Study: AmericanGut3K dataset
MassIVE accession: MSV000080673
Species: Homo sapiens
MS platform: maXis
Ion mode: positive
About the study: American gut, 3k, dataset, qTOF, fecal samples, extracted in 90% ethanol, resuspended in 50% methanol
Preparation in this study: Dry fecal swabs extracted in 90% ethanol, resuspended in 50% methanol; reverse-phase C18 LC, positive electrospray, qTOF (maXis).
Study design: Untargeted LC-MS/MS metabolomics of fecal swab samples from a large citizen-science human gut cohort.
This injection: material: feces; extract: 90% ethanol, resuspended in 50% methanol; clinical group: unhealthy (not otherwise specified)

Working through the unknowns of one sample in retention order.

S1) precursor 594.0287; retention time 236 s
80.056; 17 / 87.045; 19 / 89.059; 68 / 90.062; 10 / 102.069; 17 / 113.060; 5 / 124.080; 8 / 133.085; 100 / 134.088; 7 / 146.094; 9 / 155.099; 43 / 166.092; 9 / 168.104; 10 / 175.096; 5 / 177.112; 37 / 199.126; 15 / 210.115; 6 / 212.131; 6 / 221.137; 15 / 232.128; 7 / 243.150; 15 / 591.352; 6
Fragments with one fitting formula: 113.060 C6H9O2+, 89.059 C4H9O2+. Often a marker: 89.059 (polyethylene glycol unit); isomers are possible.

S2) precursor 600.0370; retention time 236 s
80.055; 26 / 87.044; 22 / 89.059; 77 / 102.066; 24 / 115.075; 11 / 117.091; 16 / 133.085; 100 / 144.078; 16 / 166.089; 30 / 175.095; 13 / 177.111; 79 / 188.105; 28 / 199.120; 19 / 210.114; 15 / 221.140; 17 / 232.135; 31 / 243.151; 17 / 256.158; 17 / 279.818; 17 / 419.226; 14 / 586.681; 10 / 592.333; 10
Fragments with one fitting formula: 89.059 C4H9O2+, 87.044 C4H7O2+. Often a marker: 89.059 (polyethylene glycol unit); isomers are possible.

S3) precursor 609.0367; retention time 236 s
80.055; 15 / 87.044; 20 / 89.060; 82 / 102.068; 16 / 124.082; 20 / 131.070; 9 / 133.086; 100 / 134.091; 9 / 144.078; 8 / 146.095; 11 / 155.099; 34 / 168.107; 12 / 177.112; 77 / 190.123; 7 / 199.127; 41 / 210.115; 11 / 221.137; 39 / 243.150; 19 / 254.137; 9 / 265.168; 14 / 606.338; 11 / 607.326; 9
Fragments with one fitting formula: 146.095 C10H12N+, 89.060 C4H9O2+, 87.044 C4H7O2+. Often a marker: 89.060 (polyethylene glycol unit); isomers are possible.

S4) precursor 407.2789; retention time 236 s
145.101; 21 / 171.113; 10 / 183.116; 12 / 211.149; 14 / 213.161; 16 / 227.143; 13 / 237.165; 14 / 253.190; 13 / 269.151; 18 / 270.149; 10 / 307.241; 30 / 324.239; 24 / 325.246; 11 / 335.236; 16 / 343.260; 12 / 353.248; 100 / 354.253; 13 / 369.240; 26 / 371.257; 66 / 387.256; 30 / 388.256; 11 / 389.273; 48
Mass differences fit 2 H2O to 371.257, 3 H2O to 353.248. Tentatively 3-alpha-7-beta-12-keto, CC(CCC(=O)O)C1CCC2C3C(O)CC4CC(O)CCC4(C)C3CC(=O)C12C (C24H38O5, [M+H]+).

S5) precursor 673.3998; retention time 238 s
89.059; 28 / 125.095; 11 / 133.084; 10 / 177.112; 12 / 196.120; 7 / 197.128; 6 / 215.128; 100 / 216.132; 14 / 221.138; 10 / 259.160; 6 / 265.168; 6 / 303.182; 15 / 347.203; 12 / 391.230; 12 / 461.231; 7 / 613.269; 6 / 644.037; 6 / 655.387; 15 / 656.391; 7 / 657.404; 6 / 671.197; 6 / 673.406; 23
Mass differences fit H2O to 655.387. Best ion formula, uncertain: C31H61O15+. Confidence 0.61.

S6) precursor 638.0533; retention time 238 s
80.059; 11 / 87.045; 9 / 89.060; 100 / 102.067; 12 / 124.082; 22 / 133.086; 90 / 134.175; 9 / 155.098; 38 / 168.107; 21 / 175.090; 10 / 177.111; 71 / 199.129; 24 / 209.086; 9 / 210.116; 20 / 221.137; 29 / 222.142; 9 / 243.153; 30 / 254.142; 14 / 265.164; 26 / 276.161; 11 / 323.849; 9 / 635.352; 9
Fragments with one fitting formula: 89.060 C4H9O2+. Often a marker: 89.060 (polyethylene glycol unit); isomers are possible.

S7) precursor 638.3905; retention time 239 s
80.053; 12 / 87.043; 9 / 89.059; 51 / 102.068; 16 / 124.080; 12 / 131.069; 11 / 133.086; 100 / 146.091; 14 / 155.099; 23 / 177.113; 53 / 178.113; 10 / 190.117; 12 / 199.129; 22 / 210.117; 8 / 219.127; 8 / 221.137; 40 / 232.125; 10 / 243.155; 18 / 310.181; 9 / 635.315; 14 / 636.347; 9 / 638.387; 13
Fragments with one fitting formula: 89.059 C4H9O2+. Often a marker: 89.059 (polyethylene glycol unit); isomers are possible.

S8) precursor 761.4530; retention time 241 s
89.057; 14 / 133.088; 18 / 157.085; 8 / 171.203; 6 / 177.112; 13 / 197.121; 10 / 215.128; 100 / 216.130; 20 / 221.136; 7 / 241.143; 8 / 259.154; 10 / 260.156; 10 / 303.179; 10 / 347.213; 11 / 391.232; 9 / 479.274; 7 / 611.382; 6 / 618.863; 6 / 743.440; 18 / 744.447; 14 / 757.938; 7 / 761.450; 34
Mass differences fit H2O to 743.440. Likely formula C35H68O17 ([M+H]+, ion C35H69O17+). This scan alone may not settle the call. Confidence 0.87.
Candidates for C35H68O17 [M+H]+, with the chance of each: 0.15 O=C(O)CCCCCCCC(=O)OCCOCCOCCOCCOCCOCCOCCOCCOCCOCCOCCOCCOCCO (in silico) | 0.85 other

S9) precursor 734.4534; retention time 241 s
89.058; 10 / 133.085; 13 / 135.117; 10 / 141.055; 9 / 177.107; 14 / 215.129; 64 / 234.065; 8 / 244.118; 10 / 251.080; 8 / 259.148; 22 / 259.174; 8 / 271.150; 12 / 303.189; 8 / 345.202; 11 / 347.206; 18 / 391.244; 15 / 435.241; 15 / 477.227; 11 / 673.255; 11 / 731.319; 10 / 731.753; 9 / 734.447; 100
Ion formula C33H68NO16+; adduct and structure open. This scan alone may not settle the call.

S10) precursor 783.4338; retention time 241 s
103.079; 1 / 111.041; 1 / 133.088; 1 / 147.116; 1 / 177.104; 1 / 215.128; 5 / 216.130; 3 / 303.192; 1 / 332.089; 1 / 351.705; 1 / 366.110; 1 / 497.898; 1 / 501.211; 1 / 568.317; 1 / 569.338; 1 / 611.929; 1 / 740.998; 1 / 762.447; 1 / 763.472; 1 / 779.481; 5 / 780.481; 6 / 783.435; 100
Best ion formula, uncertain: C35H68NaO17+. This ion alone may not settle the call.

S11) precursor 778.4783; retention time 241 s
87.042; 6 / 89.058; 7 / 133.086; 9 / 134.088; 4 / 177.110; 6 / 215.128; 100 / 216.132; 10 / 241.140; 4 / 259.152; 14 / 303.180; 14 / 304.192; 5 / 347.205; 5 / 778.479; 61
Likely formula C35H68O17 ([M+NH4]+, ion C35H72NO17+). This scan alone may not settle the call. Confidence 0.91.
Candidates for C35H68O17 [M+NH4]+, with the chance of each: 0.18 O=C(O)CCCCCCCC(=O)OCCOCCOCCOCCOCCOCCOCCOCCOCCOCCOCCOCCOCCO (in silico) | 0.82 other

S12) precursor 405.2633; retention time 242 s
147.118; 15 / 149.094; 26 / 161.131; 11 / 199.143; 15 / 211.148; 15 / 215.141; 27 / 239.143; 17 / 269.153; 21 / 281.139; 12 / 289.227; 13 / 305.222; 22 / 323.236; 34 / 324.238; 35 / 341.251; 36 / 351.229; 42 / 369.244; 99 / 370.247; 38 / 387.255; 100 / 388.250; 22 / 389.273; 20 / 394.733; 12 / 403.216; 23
Ion formula C24H37O5+; adduct and structure open. This scan alone may not settle the call.

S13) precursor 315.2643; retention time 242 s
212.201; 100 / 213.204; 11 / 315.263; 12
Ion formula C17H35N2O3+; adduct and structure open. This scan alone may not settle the call. Confidence 0.96.
Candidates for C17H34N2O3 [M+H]+, with the chance of each: 0.48 2-[3-(decanoylamino)propyl-dimethylazaniumyl]acetate, CCCCCCCCCC(=O)NCCC[N+](C)(C)CC(=O)[O-] | 0.52 other

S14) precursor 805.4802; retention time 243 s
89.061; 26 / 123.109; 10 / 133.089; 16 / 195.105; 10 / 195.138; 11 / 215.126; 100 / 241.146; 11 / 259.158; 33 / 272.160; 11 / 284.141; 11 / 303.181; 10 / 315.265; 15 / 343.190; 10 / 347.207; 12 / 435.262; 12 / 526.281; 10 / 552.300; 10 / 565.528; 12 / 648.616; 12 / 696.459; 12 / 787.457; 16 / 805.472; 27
Best ion formula, uncertain: C37H73O18+. This ion alone may not settle the call.

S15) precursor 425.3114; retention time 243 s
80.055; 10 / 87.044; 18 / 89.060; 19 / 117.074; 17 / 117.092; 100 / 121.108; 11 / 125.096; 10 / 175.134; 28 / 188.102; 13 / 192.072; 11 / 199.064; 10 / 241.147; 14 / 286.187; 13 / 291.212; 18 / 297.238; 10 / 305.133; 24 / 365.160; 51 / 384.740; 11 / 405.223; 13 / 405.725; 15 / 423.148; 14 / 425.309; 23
Tentatively PPG (7), CC(O)COC(C)COC(C)COC(C)COC(C)COC(C)COC(C)CO (C21H44O8, [M+H]+).

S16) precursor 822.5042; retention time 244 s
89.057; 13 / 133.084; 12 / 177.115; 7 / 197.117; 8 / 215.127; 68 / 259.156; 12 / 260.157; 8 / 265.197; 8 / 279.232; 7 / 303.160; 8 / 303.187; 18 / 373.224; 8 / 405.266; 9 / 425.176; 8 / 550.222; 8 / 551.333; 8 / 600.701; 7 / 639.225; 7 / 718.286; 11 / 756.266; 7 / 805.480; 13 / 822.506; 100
Mass differences fit NH3 to 805.480. Likely formula C37H72O18 ([M+NH4]+, ion C37H76NO18+). This scan alone may not settle the call. Confidence 0.86.
Candidates for C37H72O18 [M+NH4]+, with the chance of each: 0.16 O=C(O)CCCCCCCC(=O)OCCOCCOCCOCCOCCOCCOCCOCCOCCOCCOCCOCCOCCOCCO (in silico) | 0.84 other

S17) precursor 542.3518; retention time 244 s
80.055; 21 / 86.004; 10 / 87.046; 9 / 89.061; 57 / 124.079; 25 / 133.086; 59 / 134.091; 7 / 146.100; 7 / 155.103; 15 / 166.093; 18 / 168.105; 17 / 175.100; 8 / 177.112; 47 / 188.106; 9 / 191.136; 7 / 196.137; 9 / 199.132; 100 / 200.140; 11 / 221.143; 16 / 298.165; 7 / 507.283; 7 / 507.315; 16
Mass differences fit H2O + NH3 to 507.315. Best ion formula, uncertain: C25H52NO11+. This scan alone may not settle the call. Confidence 0.80.

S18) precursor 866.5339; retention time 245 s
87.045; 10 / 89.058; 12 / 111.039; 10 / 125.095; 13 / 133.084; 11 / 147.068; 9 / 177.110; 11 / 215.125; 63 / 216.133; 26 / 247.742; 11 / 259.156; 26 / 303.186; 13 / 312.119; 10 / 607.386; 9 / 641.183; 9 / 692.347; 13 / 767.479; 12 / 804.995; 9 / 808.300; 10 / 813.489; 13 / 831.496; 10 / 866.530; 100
Mass differences fit H2O + NH3 to 831.496. Ion formula C39H80NO19+; adduct and structure open. This scan alone may not settle the call.

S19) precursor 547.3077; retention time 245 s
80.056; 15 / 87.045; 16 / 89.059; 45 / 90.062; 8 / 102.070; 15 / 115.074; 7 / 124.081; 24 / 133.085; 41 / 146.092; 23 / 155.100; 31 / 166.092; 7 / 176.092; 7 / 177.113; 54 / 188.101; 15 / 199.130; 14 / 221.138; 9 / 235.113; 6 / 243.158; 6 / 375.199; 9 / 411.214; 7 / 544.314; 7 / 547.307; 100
Best ion formula, uncertain: C27H47O11+. This scan alone may not settle the call.

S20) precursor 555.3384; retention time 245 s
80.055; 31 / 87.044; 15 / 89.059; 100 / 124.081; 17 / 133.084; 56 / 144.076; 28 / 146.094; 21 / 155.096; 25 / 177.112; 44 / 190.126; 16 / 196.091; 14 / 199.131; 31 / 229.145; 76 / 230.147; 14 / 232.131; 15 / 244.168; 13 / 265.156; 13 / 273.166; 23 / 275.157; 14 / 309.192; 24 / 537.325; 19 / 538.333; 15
Mass differences fit H2O to 537.325. Fragments with one fitting formula: 144.076 C5H10N3O2+, 89.059 C4H9O2+, 87.044 C4H7O2+. Often a marker: 89.059 (polyethylene glycol unit); isomers are possible.

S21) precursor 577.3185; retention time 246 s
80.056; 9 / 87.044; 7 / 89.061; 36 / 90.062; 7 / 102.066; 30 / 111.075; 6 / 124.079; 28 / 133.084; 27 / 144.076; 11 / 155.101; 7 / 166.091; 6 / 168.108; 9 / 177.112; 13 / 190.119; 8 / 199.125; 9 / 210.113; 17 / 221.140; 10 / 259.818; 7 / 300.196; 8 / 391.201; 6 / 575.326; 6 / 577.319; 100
Best ion formula, uncertain: C28H49O12+. This scan alone may not settle the call.

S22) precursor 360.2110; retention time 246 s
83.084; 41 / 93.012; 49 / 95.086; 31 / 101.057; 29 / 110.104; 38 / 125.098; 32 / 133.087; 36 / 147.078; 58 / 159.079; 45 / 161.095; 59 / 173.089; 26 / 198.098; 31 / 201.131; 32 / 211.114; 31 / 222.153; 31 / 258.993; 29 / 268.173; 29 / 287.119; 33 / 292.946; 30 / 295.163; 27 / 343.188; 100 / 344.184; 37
Fragments with one fitting formula: 95.086 C7H11+, 83.084 C6H11+.
